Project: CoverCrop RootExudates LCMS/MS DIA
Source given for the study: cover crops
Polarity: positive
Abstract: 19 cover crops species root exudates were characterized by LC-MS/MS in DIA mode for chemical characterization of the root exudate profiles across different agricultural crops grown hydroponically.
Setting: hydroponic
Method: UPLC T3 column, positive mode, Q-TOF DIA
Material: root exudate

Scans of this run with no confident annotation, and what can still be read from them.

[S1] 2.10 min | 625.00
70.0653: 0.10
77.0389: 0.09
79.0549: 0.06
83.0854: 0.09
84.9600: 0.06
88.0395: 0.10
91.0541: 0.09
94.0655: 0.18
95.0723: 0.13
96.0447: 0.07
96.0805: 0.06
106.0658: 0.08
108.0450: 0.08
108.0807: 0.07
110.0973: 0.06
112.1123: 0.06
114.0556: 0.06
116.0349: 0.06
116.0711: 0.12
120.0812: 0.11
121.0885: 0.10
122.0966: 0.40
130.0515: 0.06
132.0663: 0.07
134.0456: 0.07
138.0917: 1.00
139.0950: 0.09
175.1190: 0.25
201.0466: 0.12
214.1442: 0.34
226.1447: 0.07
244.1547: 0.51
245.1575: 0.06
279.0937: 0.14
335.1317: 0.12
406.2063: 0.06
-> Reads as inorganic or metal-containing ion. A better scan would help confirm this.

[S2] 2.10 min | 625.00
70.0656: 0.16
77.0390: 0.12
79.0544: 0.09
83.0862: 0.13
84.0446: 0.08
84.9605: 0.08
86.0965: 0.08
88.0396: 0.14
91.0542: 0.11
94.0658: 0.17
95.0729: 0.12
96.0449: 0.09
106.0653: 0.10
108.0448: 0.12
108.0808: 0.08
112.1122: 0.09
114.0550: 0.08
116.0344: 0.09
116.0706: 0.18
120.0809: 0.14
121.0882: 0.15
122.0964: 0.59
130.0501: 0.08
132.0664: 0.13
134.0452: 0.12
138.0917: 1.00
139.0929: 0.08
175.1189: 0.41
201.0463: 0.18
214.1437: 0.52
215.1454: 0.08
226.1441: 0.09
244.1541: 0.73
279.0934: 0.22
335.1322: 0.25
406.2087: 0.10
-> Reads as inorganic or metal-containing ion. A better scan would help confirm this.

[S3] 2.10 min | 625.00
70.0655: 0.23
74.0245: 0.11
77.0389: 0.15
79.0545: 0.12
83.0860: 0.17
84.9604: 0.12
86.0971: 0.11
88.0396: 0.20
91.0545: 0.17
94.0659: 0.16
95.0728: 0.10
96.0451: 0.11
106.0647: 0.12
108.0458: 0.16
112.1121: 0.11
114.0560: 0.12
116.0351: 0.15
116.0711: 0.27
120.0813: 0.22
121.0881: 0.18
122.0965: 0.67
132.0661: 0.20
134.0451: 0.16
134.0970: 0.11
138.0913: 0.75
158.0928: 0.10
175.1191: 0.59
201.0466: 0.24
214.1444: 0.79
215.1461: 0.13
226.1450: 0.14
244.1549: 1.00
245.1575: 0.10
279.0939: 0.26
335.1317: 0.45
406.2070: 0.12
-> Reads as inorganic or metal-containing ion. A better scan would help confirm this.

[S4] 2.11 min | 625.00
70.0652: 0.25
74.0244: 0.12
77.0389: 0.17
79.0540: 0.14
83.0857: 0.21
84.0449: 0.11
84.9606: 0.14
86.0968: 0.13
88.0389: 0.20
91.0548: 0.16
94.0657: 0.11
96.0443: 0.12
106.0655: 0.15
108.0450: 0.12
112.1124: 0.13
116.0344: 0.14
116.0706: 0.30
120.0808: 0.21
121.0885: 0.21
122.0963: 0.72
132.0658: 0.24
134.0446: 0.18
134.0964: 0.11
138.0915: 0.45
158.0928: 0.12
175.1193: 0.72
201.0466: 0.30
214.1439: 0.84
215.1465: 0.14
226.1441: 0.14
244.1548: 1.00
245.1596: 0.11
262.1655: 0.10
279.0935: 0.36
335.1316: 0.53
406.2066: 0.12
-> Reads as inorganic or metal-containing ion. A better scan would help confirm this.

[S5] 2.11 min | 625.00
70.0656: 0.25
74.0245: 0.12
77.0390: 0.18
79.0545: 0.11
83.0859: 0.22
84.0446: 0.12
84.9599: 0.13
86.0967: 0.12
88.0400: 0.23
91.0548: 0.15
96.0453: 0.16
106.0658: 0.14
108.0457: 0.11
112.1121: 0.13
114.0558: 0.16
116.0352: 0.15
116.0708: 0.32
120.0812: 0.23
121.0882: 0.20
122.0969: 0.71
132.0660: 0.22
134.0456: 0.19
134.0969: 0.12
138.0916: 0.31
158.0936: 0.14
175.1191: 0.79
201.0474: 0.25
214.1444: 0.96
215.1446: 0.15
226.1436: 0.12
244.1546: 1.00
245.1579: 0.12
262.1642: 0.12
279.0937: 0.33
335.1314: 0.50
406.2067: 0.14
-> Reads as inorganic or metal-containing ion. A better scan would help confirm this.

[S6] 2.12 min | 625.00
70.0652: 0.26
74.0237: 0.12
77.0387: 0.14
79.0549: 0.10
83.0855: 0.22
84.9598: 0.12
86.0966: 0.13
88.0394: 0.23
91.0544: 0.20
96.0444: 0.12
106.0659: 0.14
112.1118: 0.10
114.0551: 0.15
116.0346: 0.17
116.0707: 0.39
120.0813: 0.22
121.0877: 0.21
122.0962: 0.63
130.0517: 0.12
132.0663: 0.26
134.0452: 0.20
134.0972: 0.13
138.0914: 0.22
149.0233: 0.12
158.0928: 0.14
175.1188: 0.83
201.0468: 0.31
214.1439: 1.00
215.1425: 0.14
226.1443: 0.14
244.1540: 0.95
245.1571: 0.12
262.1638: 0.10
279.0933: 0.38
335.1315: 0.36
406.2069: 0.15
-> Reads as inorganic or metal-containing ion. A better scan would help confirm this.

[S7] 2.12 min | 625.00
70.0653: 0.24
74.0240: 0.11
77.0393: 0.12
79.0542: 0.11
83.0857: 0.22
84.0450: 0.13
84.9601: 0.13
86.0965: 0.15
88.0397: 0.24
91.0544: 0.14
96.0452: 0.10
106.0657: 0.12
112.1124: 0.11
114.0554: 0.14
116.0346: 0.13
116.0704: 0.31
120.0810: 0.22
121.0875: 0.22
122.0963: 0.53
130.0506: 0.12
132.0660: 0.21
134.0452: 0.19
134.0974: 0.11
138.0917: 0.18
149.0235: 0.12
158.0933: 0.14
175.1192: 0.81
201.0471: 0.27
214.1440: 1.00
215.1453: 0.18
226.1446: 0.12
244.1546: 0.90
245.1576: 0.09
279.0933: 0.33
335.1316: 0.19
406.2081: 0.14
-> Reads as inorganic or metal-containing ion. A better scan would help confirm this.

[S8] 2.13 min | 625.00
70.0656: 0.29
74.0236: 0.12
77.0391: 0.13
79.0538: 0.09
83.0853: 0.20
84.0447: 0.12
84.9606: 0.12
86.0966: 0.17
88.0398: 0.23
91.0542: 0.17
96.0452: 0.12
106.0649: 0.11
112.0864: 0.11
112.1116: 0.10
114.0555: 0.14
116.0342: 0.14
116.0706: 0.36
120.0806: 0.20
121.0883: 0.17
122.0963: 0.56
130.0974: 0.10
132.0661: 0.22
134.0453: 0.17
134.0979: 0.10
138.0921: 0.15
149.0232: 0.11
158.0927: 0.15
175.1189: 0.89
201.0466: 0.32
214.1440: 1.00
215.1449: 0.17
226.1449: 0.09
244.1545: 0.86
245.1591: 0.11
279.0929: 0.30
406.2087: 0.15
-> Reads as inorganic or metal-containing ion. A better scan would help confirm this.

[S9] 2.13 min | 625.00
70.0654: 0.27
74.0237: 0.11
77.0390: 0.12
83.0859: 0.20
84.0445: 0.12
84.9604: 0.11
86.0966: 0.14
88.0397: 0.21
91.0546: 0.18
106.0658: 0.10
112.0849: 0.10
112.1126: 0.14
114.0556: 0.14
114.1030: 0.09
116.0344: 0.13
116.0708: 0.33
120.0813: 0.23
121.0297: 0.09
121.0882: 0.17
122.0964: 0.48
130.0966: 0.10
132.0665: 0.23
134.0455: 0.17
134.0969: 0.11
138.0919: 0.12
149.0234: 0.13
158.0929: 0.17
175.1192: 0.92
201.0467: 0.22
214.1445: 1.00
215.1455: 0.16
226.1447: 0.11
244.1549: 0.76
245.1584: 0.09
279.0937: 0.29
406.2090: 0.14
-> Reads as inorganic or metal-containing ion. A better scan would help confirm this.

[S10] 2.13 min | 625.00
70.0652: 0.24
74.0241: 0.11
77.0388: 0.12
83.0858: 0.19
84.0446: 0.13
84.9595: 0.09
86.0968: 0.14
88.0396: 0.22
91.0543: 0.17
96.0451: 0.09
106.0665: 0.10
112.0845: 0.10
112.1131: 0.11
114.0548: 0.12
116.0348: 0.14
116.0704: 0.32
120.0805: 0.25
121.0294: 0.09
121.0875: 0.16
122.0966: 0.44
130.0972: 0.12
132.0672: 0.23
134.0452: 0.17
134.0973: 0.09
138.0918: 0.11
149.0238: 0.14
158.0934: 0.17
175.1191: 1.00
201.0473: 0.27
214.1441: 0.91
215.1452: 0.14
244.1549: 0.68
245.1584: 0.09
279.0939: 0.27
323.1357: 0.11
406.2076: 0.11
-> Reads as inorganic or metal-containing ion. A better scan would help confirm this.

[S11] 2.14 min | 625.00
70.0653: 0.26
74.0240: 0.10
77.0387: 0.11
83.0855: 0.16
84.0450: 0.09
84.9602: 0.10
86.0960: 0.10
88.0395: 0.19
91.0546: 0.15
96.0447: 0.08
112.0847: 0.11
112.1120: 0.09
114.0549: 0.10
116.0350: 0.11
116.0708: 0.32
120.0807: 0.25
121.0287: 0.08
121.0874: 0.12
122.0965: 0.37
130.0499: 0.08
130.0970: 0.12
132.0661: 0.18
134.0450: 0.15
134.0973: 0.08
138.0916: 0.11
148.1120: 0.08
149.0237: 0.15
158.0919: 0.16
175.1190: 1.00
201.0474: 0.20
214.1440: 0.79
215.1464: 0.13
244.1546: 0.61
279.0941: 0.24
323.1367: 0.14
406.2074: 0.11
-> Reads as inorganic or metal-containing ion. A better scan would help confirm this.

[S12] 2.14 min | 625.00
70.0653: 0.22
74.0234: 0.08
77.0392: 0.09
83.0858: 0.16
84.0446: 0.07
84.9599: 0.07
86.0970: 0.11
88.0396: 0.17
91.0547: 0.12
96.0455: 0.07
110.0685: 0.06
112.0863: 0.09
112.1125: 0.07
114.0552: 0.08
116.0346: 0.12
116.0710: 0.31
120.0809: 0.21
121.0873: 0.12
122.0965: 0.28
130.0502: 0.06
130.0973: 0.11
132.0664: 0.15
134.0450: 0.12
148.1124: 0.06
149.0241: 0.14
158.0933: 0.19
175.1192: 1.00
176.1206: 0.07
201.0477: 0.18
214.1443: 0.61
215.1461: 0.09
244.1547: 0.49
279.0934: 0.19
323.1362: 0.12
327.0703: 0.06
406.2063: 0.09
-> Reads as inorganic or metal-containing ion. A better scan would help confirm this.

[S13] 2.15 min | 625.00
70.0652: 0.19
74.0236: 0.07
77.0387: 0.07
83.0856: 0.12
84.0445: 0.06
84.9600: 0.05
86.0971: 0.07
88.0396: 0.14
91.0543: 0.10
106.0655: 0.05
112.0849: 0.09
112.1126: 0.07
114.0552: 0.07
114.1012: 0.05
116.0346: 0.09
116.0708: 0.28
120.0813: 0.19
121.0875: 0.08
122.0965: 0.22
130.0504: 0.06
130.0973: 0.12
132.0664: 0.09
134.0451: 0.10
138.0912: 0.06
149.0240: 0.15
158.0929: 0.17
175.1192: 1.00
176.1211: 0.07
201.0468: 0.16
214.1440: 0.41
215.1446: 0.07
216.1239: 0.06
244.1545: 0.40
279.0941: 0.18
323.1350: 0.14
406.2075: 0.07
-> Reads as inorganic or metal-containing ion. A better scan would help confirm this.

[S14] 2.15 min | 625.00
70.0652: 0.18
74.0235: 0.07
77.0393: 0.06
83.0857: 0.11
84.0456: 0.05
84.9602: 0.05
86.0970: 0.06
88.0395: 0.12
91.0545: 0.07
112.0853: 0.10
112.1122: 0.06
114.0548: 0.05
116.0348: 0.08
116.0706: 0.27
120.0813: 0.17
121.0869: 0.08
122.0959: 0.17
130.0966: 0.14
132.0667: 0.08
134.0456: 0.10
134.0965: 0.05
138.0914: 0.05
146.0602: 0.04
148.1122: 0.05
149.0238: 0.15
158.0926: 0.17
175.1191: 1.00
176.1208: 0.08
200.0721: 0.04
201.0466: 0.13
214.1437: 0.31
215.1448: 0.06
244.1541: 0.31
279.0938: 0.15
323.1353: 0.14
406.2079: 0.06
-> Reads as inorganic or metal-containing ion. A better scan would help confirm this.

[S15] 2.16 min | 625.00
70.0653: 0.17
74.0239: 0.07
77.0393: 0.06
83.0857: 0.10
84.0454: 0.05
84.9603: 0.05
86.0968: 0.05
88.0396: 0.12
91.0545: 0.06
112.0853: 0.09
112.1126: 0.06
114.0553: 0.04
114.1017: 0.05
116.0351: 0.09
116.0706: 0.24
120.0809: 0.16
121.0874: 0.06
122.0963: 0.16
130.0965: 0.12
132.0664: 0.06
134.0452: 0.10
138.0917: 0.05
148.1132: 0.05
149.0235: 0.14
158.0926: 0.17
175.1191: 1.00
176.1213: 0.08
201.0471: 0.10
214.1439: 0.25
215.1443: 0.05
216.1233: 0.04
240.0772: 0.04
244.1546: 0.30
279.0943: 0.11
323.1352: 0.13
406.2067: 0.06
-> Reads as inorganic or metal-containing ion. A better scan would help confirm this.

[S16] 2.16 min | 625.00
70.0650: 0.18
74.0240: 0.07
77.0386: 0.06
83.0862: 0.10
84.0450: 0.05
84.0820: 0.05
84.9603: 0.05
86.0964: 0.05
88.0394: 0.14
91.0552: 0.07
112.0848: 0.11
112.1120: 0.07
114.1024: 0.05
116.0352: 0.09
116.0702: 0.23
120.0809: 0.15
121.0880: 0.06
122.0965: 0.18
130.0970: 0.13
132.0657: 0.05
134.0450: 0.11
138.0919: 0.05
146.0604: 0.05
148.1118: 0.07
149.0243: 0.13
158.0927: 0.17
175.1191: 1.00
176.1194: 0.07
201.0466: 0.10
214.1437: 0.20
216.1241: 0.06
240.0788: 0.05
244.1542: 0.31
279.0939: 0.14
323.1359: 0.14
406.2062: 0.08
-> Reads as inorganic or metal-containing ion. A better scan would help confirm this.
